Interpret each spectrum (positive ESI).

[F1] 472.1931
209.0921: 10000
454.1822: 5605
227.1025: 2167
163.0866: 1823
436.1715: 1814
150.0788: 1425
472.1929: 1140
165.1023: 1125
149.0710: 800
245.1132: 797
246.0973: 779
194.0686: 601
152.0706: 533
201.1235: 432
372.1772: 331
Tentative composition C20H30N3O10+. tR 1.1 min.

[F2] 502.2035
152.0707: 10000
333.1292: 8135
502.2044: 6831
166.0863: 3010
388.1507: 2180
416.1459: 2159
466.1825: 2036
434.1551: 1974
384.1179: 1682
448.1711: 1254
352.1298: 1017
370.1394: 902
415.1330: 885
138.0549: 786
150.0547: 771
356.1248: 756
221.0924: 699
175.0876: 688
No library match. Tentative formulas, best first: C21H32N3O11+ (score 0.32, explains 93%). Mass differences fit 2 H2O to 466.1825. Low-mass fragments fit 152.0707 C8H10NO2+, 138.0549 C7H8NO2+. tR 1.1 min.

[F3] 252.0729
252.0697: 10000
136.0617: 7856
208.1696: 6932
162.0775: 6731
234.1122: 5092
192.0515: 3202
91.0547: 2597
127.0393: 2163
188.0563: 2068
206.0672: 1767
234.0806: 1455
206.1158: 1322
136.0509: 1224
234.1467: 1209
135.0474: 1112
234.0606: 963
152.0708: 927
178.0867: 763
Likely formula C9H9N5O4 ([M+H]+, ion C9H10N5O4+). Likely class: Carboxylic acids and derivatives. tR 1.2 min.
Chance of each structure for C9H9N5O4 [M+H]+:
- 2-(9H-purin-6-ylamino)butanedioic acid, O=C(O)CC(Nc1ncnc2[nH]cnc12)C(=O)O (0.38)
- 2-(6-aminopurin-9-yl)butanedioic acid, Nc1ncnc2c1ncn2C(CC(=O)O)C(=O)O (0.05)
- something else (0.57)

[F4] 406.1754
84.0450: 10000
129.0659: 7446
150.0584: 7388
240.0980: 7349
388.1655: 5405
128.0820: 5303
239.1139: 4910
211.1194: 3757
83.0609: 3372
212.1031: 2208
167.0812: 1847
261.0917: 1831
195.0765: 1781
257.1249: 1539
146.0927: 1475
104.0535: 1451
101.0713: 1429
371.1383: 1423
Tentatively Gln-Gln-Met, CSCCC(NC(=O)C(CCC(N)=O)NC(=O)C(N)CCC(N)=O)C(=O)O or a related isomer (C15H27N5O6S, [M+H]+). Likely class: Polypeptides. tR 1.2 min.
Chance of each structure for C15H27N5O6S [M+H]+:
- Gln-Gln-Met, CSCCC(NC(=O)C(CCC(N)=O)NC(=O)C(N)CCC(N)=O)C(=O)O (0.54)
- something else (0.46)

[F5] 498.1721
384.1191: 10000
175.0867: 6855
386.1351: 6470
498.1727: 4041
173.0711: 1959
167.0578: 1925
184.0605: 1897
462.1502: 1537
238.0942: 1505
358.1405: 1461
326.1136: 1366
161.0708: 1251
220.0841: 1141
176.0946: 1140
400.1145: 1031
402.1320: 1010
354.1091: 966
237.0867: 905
Reads as calcium adduct ion (CaC17H34N2O12+). tR 2.6 min.

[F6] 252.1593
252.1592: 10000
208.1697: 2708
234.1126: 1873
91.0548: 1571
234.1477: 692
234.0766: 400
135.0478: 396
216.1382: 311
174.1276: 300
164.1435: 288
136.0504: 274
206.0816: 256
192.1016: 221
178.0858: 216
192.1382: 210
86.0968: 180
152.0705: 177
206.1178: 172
Tentative composition C14H22NO3+. tR 2.4 min.

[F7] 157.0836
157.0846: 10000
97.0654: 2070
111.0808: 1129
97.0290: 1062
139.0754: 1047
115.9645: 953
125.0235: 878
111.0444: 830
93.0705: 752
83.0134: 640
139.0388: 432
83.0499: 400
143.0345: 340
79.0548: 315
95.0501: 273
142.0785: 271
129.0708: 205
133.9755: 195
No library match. Formula: undetermined. Low-mass fragments fit 111.0444 C6H7O2+, 97.0290 C5H5O2+, 83.0134 C4H3O2+. tR 2.6 min.

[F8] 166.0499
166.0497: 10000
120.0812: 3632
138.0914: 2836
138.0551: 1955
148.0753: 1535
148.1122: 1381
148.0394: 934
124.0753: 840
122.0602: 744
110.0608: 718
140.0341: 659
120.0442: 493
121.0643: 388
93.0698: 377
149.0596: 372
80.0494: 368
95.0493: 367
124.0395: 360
Tentative composition C8H8NO3+. tR 2.5 min.

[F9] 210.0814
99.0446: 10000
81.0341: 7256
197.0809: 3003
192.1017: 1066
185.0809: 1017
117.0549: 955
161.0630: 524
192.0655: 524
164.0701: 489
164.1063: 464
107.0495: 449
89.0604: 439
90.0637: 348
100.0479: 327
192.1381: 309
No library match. Formula: undetermined. Low-mass fragments fit 117.0549 C5H9O3+. tR 2.7 min.

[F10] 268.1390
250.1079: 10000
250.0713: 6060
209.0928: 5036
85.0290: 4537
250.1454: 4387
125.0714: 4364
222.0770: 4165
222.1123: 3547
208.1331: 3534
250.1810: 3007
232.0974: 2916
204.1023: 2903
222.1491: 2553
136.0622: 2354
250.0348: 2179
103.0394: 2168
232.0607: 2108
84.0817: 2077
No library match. Formula: undetermined. Low-mass fragments fit 136.0622 C5H6N5+, 125.0714 C6H9N2O+, 85.0290 C4H5O2+. Often a marker: 136.0622 (protonated adenine); isomers are possible. tR 2.1 min.

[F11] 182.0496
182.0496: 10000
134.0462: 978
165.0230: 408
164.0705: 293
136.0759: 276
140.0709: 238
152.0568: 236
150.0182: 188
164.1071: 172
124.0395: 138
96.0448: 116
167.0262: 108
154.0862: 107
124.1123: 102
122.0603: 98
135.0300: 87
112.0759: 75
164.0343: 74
Likely formula C6H7N5S ([M+H]+, ion C6H8N5S+). tR 2.6 min.

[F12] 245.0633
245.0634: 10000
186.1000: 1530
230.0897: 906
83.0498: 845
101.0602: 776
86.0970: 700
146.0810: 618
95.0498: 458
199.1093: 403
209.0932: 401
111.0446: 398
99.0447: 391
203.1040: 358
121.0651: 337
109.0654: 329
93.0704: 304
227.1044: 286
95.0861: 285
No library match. Formula: undetermined. Low-mass fragments fit 101.0602 C5H9O2+, 95.0498 C6H7O+, 83.0498 C5H7O+. tR 1.2 min.

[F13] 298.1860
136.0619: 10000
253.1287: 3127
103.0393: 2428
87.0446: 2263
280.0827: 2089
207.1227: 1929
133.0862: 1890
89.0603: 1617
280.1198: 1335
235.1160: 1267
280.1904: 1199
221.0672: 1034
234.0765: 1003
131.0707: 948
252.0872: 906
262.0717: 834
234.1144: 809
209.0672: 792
Tentative composition C12H28NO7+. tR 2.6 min.

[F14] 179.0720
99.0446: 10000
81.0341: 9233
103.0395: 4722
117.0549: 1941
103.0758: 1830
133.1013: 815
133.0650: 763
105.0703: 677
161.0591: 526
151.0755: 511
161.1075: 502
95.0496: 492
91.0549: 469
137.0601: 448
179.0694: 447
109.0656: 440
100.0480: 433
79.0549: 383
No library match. Formula: undetermined. Low-mass fragments fit 117.0549 C5H9O3+, 99.0446 C5H7O2+, 81.0341 C5H5O+. tR 2.4 min.

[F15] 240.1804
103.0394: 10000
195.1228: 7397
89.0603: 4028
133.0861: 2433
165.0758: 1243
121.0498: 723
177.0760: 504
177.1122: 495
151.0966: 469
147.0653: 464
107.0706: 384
Likely formula C10H22O5 ([M+NH4]+, ion C10H26NO5+). tR 2.1 min.

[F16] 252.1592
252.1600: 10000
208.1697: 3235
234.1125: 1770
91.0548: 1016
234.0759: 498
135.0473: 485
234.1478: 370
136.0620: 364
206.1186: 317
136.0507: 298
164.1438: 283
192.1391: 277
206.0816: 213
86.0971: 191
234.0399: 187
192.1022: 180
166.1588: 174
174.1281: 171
Tentative composition C14H22NO3+. tR 1.4 min.

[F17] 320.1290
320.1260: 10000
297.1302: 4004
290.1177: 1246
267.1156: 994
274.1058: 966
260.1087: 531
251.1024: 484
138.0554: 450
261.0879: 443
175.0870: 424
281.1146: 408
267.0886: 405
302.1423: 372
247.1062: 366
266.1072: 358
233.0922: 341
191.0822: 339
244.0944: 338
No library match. Formula: undetermined. Mass differences fit C2H4O2 to 260.1087. Low-mass fragments fit 138.0554 C7H8NO2+. tR 1.9 min.

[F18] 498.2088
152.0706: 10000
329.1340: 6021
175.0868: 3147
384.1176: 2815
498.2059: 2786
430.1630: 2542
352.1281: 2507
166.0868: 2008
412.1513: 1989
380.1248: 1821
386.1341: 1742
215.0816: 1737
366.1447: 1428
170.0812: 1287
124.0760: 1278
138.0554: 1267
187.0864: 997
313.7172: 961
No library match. Formula: undetermined. Low-mass fragments fit 170.0812 C8H12NO3+, 166.0868 C9H12NO2+, 152.0706 C8H10NO2+. tR 1.7 min.

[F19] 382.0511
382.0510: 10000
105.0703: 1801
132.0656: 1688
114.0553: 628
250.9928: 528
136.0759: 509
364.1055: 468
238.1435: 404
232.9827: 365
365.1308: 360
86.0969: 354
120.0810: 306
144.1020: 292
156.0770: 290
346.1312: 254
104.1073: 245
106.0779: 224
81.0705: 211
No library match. Formula: undetermined. Low-mass fragments fit 132.0656 C5H10NO3+, 114.0553 C5H8NO2+, 105.0703 C8H9+. tR 2.6 min.

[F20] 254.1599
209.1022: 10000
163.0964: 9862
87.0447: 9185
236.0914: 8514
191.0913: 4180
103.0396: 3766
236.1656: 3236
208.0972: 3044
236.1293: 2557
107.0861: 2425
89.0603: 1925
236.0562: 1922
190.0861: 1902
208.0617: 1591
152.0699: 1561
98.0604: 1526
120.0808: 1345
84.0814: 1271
Likely formula C10H20O6 ([M+NH4]+, ion C10H24NO6+). tR 2.2 min.

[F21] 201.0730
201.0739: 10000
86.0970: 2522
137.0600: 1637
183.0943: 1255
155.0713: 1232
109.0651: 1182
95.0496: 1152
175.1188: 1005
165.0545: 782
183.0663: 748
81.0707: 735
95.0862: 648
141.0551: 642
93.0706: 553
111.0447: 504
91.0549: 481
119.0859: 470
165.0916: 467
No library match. Formula: undetermined. Low-mass fragments fit 91.0549 C7H7+. Often a marker: 91.0549 (benzyl or tropylium); isomers are possible. tR 2.4 min.

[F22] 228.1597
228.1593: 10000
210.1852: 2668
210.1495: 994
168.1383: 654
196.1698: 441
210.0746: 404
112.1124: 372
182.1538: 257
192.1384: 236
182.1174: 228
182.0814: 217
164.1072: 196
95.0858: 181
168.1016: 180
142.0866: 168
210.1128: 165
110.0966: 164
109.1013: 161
Tentative composition C12H22NO3+. tR 1.0 min.

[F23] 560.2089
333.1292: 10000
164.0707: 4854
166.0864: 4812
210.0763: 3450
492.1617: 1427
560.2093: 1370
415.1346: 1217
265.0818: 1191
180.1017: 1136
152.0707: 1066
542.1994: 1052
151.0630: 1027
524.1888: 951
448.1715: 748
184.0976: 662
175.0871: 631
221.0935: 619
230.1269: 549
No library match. Tentative formulas, best first: C23H34N3O13+ (score 0.40, explains 97%). Mass differences fit H2O to 542.1994. Low-mass fragments fit 152.0707 C8H10NO2+. tR 1.1 min.

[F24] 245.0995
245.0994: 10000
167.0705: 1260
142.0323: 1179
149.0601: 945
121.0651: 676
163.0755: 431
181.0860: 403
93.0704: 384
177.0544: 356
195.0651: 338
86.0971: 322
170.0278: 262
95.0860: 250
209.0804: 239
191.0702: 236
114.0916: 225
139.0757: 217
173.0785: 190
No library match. Formula: undetermined. Low-mass fragments fit 121.0651 C8H9O+, 95.0860 C7H11+, 93.0704 C7H9+. tR 2.7 min.

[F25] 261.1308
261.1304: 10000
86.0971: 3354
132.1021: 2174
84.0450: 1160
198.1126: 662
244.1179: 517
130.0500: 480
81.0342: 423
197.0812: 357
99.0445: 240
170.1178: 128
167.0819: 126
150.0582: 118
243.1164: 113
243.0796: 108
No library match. Formula: undetermined. Low-mass fragments fit 132.1021 C6H14NO2+, 81.0342 C5H5O+. tR 2.8 min.

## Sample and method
Source given for the study: environmental samples
Acquired on: Q Exactive
Preparation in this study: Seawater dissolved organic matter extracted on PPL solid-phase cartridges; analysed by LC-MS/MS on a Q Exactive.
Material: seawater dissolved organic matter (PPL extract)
Extract: PPL solid phase extraction
Setting: coastal survey (SMART)
Dataset: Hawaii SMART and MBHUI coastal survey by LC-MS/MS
Tags: DOM, Hawaii, Non-targeted LC-MS/MS
